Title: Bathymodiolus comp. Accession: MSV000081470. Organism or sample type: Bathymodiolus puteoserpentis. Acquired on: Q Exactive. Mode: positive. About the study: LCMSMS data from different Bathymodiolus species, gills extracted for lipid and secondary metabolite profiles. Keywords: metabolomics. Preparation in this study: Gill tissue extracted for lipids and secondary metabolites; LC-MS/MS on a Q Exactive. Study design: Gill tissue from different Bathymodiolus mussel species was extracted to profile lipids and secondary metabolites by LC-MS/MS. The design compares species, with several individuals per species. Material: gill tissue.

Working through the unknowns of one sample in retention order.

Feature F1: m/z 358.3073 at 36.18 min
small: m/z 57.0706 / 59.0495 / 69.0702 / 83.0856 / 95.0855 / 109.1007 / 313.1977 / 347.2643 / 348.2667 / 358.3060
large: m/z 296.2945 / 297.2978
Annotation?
Tentative composition C22H41NNaO+. This ion alone may not settle the call.

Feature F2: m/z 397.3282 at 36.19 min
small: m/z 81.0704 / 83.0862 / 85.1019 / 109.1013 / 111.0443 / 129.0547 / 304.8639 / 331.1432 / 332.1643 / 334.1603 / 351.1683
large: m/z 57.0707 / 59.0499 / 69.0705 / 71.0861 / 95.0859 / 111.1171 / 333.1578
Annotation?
Low-mass fragments fit 129.0547 C6H9O3+, 111.1171 C8H15+, 111.0443 C6H7O2+, 109.1013 C8H13+, 95.0859 C7H11+, 85.1019 C6H13+, 83.0862 C6H11+, 81.0704 C6H9+, 71.0861 C5H11+, 69.0705 C5H9+, 59.0499 C3H7O+. Formula: undetermined. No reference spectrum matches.

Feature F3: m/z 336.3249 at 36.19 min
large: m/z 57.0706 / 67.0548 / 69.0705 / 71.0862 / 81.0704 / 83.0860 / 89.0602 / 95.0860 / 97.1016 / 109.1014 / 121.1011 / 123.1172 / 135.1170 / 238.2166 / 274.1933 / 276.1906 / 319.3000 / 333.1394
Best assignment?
Tentative composition C22H42NO+. A better scan would help confirm this. (p = 0.74).
Peak formulas, by exact mass: 57.0706 = C4H9+; 67.0548 = C5H7+; 69.0705 = C5H9+; 71.0862 = C5H11+; 81.0704 = C6H9+; 83.0860 = C6H11+; 95.0860 = C7H11+; 97.1016 = C7H13+; 109.1014 = C8H13+; 121.1011 = C9H13+; 123.1172 = C9H15+; 135.1170 = C10H15+; 238.2166 = C15H28NO+ (C7H14 lost); 319.3000 = C22H39O+ (NH3 lost)

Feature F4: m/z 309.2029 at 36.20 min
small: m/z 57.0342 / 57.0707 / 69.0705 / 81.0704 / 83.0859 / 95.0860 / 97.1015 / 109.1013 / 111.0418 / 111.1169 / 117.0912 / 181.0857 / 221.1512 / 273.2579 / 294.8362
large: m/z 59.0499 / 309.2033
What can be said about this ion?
[M+Na]+ of C16H30O4; best candidate, uncertain: 2,2,4-Trimethyl-1,3-pentadienol diisobutyrate, CC(C)C(=O)OCC(C)(C)C(OC(=O)C(C)C)C(C)C. (p = 0.50).
Possible structures for C16H30O4 [M+Na]+ (probability): 2,2,4-Trimethyl-1,3-pentadienol diisobutyrate, CC(C)C(=O)OCC(C)(C)C(OC(=O)C(C)C)C(C)C, p=50%; other, p=50%
Peak formulas, by exact mass: 57.0342 = C3H5O+; 57.0707 = C4H9+; 59.0499 = C3H7O+; 69.0705 = C5H9+; 81.0704 = C6H9+; 83.0859 = C6H11+; 95.0860 = C7H11+; 97.1015 = C7H13+; 109.1013 = C8H13+; 111.0418 = C4H8NaO2+ (C12H22O2 lost); 111.1169 = C8H15+ (C8H15NaO4 lost); 117.0912 = C6H13O2+ (C10H17NaO2 lost); 221.1512 = C12H22NaO2+ (C4H8O2 lost); 309.2033 = precursor

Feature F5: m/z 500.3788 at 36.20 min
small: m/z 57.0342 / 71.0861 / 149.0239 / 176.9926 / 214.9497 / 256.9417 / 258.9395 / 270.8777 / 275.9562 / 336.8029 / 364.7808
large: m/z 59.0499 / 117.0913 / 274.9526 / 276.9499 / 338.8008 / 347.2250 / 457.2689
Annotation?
Likely PPG (8), CC(O)COC(C)COC(C)COC(C)COC(C)COC(C)COC(C)COC(C)CO (C24H50O9, [M+NH4]+). Some main peaks are unassigned, so the spectrum may be mixed.

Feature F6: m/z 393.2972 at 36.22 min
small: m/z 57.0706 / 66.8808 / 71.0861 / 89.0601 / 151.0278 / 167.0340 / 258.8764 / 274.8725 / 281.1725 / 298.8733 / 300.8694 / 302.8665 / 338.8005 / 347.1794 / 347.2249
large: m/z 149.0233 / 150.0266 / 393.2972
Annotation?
Likely formula C22H42O4 ([M+Na]+, ion C22H42NaO4+).

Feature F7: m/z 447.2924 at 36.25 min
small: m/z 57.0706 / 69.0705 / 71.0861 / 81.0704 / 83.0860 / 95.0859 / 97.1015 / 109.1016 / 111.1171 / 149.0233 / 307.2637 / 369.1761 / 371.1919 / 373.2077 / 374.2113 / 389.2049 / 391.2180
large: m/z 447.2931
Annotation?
Ion formula C21H44NaO8+; adduct and structure open. This ion alone may not settle the call.

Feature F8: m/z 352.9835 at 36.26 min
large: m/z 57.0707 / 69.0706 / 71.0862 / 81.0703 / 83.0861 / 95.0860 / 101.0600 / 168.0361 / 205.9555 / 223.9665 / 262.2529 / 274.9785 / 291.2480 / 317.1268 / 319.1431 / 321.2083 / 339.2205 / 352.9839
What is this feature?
Low-mass fragments fit 101.0600 C5H9O2+, 95.0860 C7H11+, 83.0861 C6H11+, 81.0703 C6H9+, 71.0862 C5H11+, 69.0706 C5H9+. Formula: undetermined. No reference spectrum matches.

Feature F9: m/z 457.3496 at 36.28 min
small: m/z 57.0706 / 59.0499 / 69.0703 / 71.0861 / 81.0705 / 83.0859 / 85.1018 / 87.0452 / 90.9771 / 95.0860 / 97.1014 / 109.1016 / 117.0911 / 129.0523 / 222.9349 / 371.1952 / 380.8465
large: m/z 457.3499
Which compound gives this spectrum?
Tentative composition C24H50NaO6+. (p = 0.61).
Peak formulas, by exact mass: 57.0706 = C4H9+; 59.0499 = C3H7O+; 69.0703 = C5H9+; 71.0861 = C5H11+; 81.0705 = C6H9+; 83.0859 = C6H11+; 85.1018 = C6H13+; 87.0452 = C4H7O2+; 95.0860 = C7H11+; 97.1014 = C7H13+; 109.1016 = C8H13+; 117.0911 = C6H13O2+; 129.0523 = C4H10NaO3+; 457.3499 = precursor

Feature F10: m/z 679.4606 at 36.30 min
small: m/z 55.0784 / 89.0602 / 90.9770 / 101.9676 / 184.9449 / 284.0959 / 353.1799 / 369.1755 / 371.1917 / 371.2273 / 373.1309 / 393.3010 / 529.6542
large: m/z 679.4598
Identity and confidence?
Likely PPG (11), CC(O)COC(C)COC(C)COC(C)COC(C)COC(C)COC(C)COC(C)COC(C)COC(C)COC(C)CO (C33H68O12, [M+Na]+). Class: Organooxygen compounds. This ion alone may not settle the call. (p = 0.79).
Peak formulas, by exact mass: 89.0602 = C4H9O2+ (piece *COC(C)CO); 369.1755 = C15H29O10+; 371.1917 = C15H31O10+; 371.2273 = C16H35O9+; 679.4598 = precursor

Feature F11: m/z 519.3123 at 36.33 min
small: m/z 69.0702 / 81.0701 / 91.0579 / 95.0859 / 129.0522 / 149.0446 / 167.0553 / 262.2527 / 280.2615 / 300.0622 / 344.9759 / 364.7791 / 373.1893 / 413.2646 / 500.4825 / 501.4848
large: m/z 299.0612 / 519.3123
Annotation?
Reads as siloxane background ion. A better scan would help confirm this. (p = 0.93)

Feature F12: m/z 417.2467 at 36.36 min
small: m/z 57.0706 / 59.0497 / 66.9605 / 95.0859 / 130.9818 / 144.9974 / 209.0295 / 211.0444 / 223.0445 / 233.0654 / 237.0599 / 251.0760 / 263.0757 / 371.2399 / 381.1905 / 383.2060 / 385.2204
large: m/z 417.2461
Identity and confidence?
Low-mass fragments fit 95.0859 C7H11+, 59.0497 C3H7O+, 57.0706 C4H9+. Formula: undetermined. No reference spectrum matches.

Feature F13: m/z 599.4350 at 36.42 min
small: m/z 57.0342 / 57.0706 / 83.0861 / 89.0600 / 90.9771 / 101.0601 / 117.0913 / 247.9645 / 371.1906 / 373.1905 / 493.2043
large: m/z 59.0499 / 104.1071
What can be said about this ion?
[M+H]+ of C30H62O11; a weak lead is CC(O)COC(C)COC(C)COC(C)COC(C)COCC(C)OCC(C)OCC(C)OCC(C)OCC(C)O or something close to it. (p = 0.51).
Possible structures for C30H62O11 [M+H]+ (probability): PPG (10), CC(O)COC(C)COC(C)COC(C)COC(C)COC(C)COC(C)COC(C)COC(C)COC(C)CO, p=30%; CC(O)COC(C)COC(C)COC(C)COC(C)COCC(C)OCC(C)OCC(C)OCC(C)OCC(C)O, p=9%; other, p=61%
Peak formulas, by exact mass: 57.0342 = C3H5O+; 57.0706 = C4H9+; 59.0499 = C3H7O+; 83.0861 = C6H11+; 89.0600 = C4H9O2+; 101.0601 = C5H9O2+; 117.0913 = C6H13O2+

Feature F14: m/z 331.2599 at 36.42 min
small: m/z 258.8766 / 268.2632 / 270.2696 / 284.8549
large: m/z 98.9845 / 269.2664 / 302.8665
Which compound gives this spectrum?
Ion formula C20H36NaO2+; adduct and structure open. This ion alone may not settle the call. Some main peaks are unassigned, so the spectrum may be mixed.

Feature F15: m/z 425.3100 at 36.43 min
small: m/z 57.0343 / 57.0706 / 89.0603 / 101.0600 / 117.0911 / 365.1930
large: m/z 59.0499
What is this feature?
Likely PPG (7), CC(O)COC(C)COC(C)COC(C)COC(C)COC(C)COC(C)CO (C21H44O8, [M+H]+). (p = 0.71).
Possible structures for C21H44O8 [M+H]+ (probability): PPG (7), CC(O)COC(C)COC(C)COC(C)COC(C)COC(C)COC(C)CO, p=71%; other, p=29%
Peak formulas, by exact mass: 57.0343 = C3H5O+; 57.0706 = C4H9+; 59.0499 = C3H7O+; 89.0603 = C4H9O2+ (piece *COC(C)CO); 101.0600 = C5H9O2+; 117.0911 = C6H13O2+

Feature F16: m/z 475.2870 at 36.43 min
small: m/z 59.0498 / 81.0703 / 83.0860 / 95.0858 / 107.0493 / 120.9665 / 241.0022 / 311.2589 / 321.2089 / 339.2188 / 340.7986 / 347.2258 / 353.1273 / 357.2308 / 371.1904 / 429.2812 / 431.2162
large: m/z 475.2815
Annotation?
Low-mass fragments fit 107.0493 C7H7O+, 95.0858 C7H11+, 83.0860 C6H11+, 81.0703 C6H9+, 59.0498 C3H7O+. Formula: undetermined. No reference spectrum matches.

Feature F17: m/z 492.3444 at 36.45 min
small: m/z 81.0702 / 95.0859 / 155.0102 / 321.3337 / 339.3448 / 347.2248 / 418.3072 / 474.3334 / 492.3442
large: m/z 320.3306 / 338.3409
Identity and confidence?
Ion formula C25H51NO6P+; adduct and structure open.

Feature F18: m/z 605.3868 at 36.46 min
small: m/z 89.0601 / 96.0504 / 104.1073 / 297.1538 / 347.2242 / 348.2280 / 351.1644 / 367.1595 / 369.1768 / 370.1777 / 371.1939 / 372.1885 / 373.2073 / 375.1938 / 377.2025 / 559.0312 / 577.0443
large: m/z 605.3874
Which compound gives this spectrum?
Low-mass fragments fit 104.1073 C5H14NO+, 89.0601 C4H9O2+. Formula: undetermined. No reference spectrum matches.

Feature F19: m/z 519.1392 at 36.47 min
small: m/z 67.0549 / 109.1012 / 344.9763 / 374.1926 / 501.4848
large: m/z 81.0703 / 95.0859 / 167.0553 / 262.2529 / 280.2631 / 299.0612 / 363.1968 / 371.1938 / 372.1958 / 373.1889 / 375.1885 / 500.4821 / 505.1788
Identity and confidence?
Reads as metal adduct ion. A better scan would help confirm this. (p = 0.79)

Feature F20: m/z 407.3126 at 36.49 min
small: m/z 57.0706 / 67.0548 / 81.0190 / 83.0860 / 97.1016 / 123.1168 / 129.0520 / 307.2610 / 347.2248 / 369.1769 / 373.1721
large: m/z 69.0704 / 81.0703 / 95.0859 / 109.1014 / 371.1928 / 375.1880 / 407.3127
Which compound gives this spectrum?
Tentative composition C23H44NaO4+. This ion alone may not settle the call. (p = 0.88).
Peak formulas, by exact mass: 57.0706 = C4H9+; 67.0548 = C5H7+; 69.0704 = C5H9+; 81.0190 = CH5O4+; 81.0703 = C6H9+; 83.0860 = C6H11+; 95.0859 = C7H11+; 97.1016 = C7H13+; 109.1014 = C8H13+; 123.1168 = C9H15+; 129.0520 = C4H10NaO3+; 307.2610 = C18H36NaO2+ (C5H8O2 lost); 407.3127 = precursor

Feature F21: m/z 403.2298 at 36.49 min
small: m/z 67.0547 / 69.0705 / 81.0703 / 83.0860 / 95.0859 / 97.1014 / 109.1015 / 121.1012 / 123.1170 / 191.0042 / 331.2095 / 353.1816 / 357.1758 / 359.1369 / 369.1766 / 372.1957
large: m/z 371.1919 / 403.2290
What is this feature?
Reads as metal adduct ion. (p = 0.53)

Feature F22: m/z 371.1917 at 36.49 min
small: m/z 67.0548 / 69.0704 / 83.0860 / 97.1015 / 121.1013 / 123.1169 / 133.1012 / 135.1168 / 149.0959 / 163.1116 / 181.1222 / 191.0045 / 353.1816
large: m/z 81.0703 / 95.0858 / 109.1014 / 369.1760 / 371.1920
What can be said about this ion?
Precursor loses H2O to 353.1816. Formula candidates: C15H31O10+ 0.89. Top candidate: [M+H]+ of C15H30O10. If C15H31O10+: fragments: 353.1816 C15H29O9+, 191.0045 C2H7O10+, 181.1222 C11H17O2+, 163.1116 C11H15O+, 149.0959 C10H13O+, 135.1168 C10H15+, 133.1012 C10H13+, 123.1169 C9H15+, 121.1013 C9H13+, 109.1014 C8H13+, 97.1015 C7H13+, 95.0858 C7H11+, 83.0860 C6H11+, 81.0703 C6H9+, 69.0704 C5H9+, 67.0548 C5H7+. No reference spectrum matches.

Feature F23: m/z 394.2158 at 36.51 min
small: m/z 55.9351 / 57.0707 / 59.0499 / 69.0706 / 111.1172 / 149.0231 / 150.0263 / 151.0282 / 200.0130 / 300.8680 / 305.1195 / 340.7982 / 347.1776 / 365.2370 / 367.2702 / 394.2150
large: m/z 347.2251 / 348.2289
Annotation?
Low-mass fragments fit 111.1172 C8H15+, 69.0706 C5H9+. Formula: undetermined. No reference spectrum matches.

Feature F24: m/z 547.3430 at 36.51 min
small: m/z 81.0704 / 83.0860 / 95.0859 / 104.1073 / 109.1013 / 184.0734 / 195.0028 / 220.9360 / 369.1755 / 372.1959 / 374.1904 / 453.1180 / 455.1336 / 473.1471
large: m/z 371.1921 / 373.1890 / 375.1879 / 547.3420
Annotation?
Low-mass fragments fit 109.1013 C8H13+, 104.1073 C5H14NO+, 95.0859 C7H11+, 83.0860 C6H11+, 81.0704 C6H9+. Formula: undetermined. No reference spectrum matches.

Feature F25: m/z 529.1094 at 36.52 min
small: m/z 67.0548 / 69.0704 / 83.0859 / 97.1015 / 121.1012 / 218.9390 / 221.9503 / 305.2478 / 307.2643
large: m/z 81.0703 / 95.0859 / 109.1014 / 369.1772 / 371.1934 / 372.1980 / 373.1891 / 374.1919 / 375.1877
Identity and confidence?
Low-mass fragments fit 121.1012 C9H13+, 109.1014 C8H13+, 97.1015 C7H13+, 95.0859 C7H11+, 83.0859 C6H11+, 81.0703 C6H9+, 69.0704 C5H9+, 67.0548 C5H7+. Formula: undetermined. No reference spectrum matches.
